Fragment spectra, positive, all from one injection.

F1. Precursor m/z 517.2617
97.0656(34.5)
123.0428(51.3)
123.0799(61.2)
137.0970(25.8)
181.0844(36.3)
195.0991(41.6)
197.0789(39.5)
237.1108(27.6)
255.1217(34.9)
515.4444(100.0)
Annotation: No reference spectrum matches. Formula: undetermined. By mass alone: 137.0970 C9H13O+, 97.0656 C6H9O+. Retention time: 9.9 min.

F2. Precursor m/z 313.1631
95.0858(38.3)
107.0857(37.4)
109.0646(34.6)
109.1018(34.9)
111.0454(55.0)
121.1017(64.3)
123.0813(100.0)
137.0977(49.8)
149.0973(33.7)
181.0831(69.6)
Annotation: Tentative composition C16H25O6+. This spectrum alone may not be enough to confirm it. Retention time: 10.6 min.
Fragment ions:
  95.0858 C7H11+
  107.0857 C8H11+
  109.0646 C7H9O+
  109.1018 C8H13+
  111.0454 C6H7O2+
  121.1017 C9H13+
  137.0977 C9H13O+
  149.0973 C10H13O+

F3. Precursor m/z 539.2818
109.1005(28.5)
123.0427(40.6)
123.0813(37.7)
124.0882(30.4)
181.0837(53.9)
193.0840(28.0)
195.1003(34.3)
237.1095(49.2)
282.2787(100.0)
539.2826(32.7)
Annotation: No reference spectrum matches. Formula: undetermined. Retention time: 10.4 min.

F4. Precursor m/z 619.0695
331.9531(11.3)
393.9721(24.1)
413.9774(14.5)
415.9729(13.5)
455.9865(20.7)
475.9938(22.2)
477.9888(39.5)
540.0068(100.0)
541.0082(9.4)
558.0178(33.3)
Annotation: Reads as inorganic or metal-containing ion. Retention time: 3.5 min.

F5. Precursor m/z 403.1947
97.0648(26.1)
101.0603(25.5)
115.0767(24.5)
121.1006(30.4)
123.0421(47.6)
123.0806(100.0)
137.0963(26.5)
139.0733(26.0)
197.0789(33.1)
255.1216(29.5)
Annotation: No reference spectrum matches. Candidate ion formulas, none certain: C17H32NaO9+ (score 0.16, explains 87%). By mass alone: 115.0767 C6H11O2+, 101.0603 C5H9O2+. Retention time: 10.7 min.

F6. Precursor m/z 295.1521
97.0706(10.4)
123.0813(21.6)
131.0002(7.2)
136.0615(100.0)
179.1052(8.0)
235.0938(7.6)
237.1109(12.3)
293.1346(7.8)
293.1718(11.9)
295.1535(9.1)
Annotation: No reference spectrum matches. Formula: undetermined. Retention time: 1.2 min.

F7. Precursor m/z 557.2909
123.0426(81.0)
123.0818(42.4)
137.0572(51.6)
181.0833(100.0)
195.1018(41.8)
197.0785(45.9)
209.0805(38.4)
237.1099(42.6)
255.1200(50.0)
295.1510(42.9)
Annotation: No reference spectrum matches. Formula: undetermined. Retention time: 9.3 min.

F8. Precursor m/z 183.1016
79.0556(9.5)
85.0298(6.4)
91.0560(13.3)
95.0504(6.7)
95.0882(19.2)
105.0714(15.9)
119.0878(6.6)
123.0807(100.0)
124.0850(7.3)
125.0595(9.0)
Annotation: Tentative composition C10H15O3+. This spectrum alone may not be enough to confirm it. Retention time: 10.7 min.
Fragment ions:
  95.0504 C6H7O+ (C4H8O2 lost)
  125.0595 C7H9O2+ (C3H6O lost)

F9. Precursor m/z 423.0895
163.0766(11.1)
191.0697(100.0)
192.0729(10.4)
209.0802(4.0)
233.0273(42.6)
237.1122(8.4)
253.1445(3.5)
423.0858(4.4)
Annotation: Ion C17H20NaO11+, likely [M+Na]+ of C17H20O11; structure open. A better scan would help confirm this. Retention time: 3.4 min.
Chance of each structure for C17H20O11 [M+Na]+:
  COc1cc(C=CC(=O)OC(C(=O)O)C(O)C(OC)C(O)C(=O)O)ccc1O: 0.11
  not listed: 0.89
Fragment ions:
  163.0766 C10H11O2+
  191.0697 C9H12NaO3+
  233.0273 C6H10NaO8+

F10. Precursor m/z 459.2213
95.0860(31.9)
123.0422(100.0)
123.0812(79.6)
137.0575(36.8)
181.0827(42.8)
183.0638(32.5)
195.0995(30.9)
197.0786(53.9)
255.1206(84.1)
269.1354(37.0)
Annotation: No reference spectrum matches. Formula: undetermined. By mass alone: 95.0860 C7H11+. Retention time: 10.4 min.

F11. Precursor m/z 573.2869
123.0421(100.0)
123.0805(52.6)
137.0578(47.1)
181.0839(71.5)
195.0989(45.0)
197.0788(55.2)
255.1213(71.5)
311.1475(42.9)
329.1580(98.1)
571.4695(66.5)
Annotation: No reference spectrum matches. Formula: undetermined. Retention time: 10.1 min.

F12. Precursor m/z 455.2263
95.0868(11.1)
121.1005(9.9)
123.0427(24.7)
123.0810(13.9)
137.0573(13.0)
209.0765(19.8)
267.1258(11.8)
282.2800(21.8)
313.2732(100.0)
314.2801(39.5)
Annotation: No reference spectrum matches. Formula: undetermined. By mass alone: 95.0868 C7H11+. Retention time: 6.9 min.

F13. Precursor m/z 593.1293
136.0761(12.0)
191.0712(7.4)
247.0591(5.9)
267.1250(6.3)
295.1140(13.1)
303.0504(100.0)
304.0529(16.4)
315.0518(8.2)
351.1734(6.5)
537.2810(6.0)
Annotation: Tentative composition C30H25O13+. Retention time: 3.4 min.
Fragment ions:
  191.0712 C11H11O3+
  295.1140 C22H15O+
  303.0504 C15H11O7+
  315.0518 C16H11O7+

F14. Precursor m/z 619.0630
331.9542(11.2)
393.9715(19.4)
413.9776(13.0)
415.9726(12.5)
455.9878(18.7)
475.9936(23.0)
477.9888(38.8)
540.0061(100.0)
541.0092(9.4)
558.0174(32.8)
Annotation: Reads as inorganic or metal-containing ion. Retention time: 3.5 min.

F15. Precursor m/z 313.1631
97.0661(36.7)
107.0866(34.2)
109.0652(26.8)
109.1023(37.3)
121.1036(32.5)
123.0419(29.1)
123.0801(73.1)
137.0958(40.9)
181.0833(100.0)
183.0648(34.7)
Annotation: Tentative composition C16H25O6+. This spectrum alone may not be enough to confirm it. Retention time: 10.1 min.

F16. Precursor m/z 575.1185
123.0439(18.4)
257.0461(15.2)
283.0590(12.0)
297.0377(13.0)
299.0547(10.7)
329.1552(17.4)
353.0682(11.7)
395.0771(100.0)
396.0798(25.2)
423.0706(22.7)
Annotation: Tentatively O=C1Oc2cc(O)c3c(c2C12c1c(O)cc(O)cc1OC2c1ccc(O)c(O)c1)OC(c1ccc(O)c(O)c1)C(O)C3 (C30H22O12, [M+H]+). Class: 2-arylbenzofuran flavonoids. Retention time: 4.1 min.
Chance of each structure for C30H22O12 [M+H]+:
  O=C1Oc2cc(O)c3c(c2C12c1c(O)cc(O)cc1OC2c1ccc(O)c(O)c1)OC(c1ccc(O)c(O)c1)C(O)C3: 0.67
  O=C1c2c(O)cc(O)cc2OC12c1c(cc(O)c3c1OC(c1ccc(O)cc1O)C(O)C3)OC2c1ccc(O)cc1O: 0.05
  not listed: 0.28
Fragment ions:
  257.0461 C14H9O5+
  299.0547 C16H11O6+
  353.0682 C19H13O7+
  395.0771 C21H15O8+
  423.0706 C22H15O9+

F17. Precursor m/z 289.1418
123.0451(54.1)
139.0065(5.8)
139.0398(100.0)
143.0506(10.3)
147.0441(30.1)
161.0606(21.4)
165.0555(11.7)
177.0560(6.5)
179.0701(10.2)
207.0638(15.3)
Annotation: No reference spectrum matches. Formula: undetermined. By mass alone: 139.0398 C7H7O3+. Retention time: 1.7 min.

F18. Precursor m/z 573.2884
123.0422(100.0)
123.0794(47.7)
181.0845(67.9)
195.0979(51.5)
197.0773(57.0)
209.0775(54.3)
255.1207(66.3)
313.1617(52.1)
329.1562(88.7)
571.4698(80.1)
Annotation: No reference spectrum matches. Formula: undetermined. Retention time: 9.7 min.

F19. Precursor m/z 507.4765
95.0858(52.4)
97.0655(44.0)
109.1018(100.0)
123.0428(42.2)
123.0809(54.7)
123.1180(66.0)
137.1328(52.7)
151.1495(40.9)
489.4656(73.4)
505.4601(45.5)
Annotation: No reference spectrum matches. Formula: undetermined. Neutral losses: H2O to 489.4656. By mass alone: 151.1495 C11H19+, 137.1328 C10H17+, 123.1180 C9H15+, 109.1018 C8H13+, 97.0655 C6H9O+, 95.0858 C7H11+. Retention time: 10.4 min.

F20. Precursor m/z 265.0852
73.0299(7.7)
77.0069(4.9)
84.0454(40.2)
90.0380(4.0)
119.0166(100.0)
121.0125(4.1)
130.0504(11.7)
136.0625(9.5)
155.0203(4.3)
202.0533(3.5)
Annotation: [M+H]+ of C9H16N2O5S, probably Glutamyl-S-methylcysteine, CSCC(NC(=O)CCC(N)C(=O)O)C(=O)O. Class: Carboxylic acids and derivatives. Retention time: 0.3 min.
Chance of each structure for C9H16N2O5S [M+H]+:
  Glutamyl-S-methylcysteine, CSCC(NC(=O)CCC(N)C(=O)O)C(=O)O: 0.71
  not listed: 0.29
Fragment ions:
  84.0454 C4H6NO+
  119.0166 C4H7O2S+ (piece *C(CSC)C(=O)O)
  130.0504 C5H8NO3+ (piece *C(=O)CCC(N)C(=O)O)

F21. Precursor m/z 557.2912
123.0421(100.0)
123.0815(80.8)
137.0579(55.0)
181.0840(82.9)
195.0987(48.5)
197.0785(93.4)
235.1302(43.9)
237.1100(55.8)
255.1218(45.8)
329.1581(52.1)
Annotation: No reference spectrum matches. Formula: undetermined. Retention time: 10.3 min.

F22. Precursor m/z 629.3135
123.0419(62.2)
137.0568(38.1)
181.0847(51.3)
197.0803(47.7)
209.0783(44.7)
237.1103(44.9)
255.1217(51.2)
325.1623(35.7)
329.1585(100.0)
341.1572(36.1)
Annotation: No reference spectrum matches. Formula: undetermined. Retention time: 10.2 min.

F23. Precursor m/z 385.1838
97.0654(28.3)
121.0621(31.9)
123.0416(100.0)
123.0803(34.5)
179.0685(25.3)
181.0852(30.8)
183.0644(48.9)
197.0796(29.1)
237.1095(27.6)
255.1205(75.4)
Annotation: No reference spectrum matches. Candidate ion formulas, none certain: C17H30NaO8+ (score 0.14, explains 96%). By mass alone: 97.0654 C6H9O+. Retention time: 9.5 min.

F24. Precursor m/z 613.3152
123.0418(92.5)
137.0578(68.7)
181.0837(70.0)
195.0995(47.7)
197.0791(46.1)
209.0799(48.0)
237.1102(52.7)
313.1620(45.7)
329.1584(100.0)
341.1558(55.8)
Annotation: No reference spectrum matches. Formula: undetermined. Retention time: 10.3 min.

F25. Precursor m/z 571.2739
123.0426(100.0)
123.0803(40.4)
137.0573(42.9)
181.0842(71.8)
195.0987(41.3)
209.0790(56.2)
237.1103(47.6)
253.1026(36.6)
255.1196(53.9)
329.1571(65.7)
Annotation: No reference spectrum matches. Formula: undetermined. Retention time: 9.6 min.

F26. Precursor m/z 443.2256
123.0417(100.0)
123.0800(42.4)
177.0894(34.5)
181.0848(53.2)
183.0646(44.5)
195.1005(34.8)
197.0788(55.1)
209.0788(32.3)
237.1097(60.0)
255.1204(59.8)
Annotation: Ion C20H36NaO9+, likely [M+Na]+ of C20H36O9; structure open. Retention time: 9.9 min.
Fragment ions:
  177.0894 C9H14NaO2+

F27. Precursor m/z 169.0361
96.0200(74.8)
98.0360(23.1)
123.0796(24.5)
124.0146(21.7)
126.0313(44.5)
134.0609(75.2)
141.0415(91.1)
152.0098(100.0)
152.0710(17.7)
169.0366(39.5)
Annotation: [M+H]+ of C5H4N4O3, probably Uric acid, O=c1[nH]c(=O)c2[nH]c(O)nc2[nH]1. A better scan would help confirm this. Retention time: 0.3 min.
Chance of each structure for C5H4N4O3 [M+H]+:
  Uric acid, O=c1[nH]c(=O)c2[nH]c(O)nc2[nH]1: 0.77
  not listed: 0.23
Fragment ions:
  96.0200 C3H2N3O+ (C2H3NO2 lost)
  98.0360 C3H4N3O+ (C2HNO2 lost)
  124.0146 C4H2N3O2+ (CH3NO lost)
  126.0313 C4H4N3O2+ (HNCO lost)
  141.0415 C4H5N4O2+ (CO lost)
  169.0366 precursor

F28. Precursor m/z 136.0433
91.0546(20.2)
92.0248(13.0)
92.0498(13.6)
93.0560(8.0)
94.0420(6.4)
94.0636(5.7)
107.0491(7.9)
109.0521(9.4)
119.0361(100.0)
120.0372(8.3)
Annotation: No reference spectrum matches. Formula: undetermined. Retention time: 0.3 min.

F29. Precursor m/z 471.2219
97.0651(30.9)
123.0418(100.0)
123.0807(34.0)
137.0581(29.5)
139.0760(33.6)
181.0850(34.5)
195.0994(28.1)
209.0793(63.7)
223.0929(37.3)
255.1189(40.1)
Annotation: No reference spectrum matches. Formula: undetermined. Retention time: 10.1 min.

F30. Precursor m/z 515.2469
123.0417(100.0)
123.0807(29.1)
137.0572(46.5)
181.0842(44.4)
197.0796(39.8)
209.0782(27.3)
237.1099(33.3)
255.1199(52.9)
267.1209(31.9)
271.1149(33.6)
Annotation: Tentative composition C21H35N6O9+. This spectrum alone may not be enough to confirm it. Retention time: 8.9 min.

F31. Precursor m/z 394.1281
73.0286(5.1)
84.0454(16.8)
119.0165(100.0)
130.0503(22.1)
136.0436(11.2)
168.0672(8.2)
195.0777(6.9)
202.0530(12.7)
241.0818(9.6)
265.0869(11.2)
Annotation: [M+H]+ of C14H23N3O8S, probably CSCC(NC(=O)CCC(NC(=O)CCC(N)C(=O)O)C(=O)O)C(=O)O. Class: Carboxylic acids and derivatives. Retention time: 0.4 min.
Chance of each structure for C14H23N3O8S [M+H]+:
  CSCC(NC(=O)CCC(NC(=O)CCC(N)C(=O)O)C(=O)O)C(=O)O: 0.76
  not listed: 0.24
Fragment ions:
  73.0286 C3H5O2+
  84.0454 C4H6NO+
  119.0165 C4H7O2S+ (piece *C(CSC)C(=O)O)
  130.0503 C5H8NO3+ (piece *C(=O)CCC(N)C(=O)O)
  136.0436 C4H10NO2S+ (piece *NC(CSC)C(=O)O)
  168.0672 C8H10NO3+
  195.0777 C9H11N2O3+
  241.0818 C10H13N2O5+
  265.0869 C9H17N2O5S+ (piece *NC(CCC(=O)NC(CSC)C(=O)O)C(=O)O)

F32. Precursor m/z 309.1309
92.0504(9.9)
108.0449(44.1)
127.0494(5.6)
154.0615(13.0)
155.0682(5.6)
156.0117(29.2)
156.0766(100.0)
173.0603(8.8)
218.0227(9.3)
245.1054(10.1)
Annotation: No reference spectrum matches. Candidate ion formulas, none certain: C12H17N6O4+ (score 0.19, explains 71%). By mass alone: 156.0766 C6H10N3O2+, 154.0615 C6H8N3O2+, 108.0449 C6H6NO+, 92.0504 C6H6N+. Retention time: 4.4 min.

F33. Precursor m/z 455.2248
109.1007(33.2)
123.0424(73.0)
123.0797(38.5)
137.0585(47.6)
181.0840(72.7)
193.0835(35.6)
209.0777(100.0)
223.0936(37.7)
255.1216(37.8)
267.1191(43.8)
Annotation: Tentative composition C21H36NaO9+. A better scan would help confirm this. Retention time: 10.1 min.
Fragment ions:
  109.1007 C8H13+
  193.0835 C9H14NaO3+

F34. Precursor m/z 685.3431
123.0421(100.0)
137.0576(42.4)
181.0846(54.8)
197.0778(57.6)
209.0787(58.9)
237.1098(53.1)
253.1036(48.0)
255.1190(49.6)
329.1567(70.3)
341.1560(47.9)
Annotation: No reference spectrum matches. Formula: undetermined. Retention time: 9.7 min.

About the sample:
Source given for the study: food metagenome
Mass spectrometer: maXis
Extract: ethanol
Material: food and beverage
Method: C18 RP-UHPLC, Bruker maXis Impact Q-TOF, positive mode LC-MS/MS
Title: Global Foodomics dataset 3500
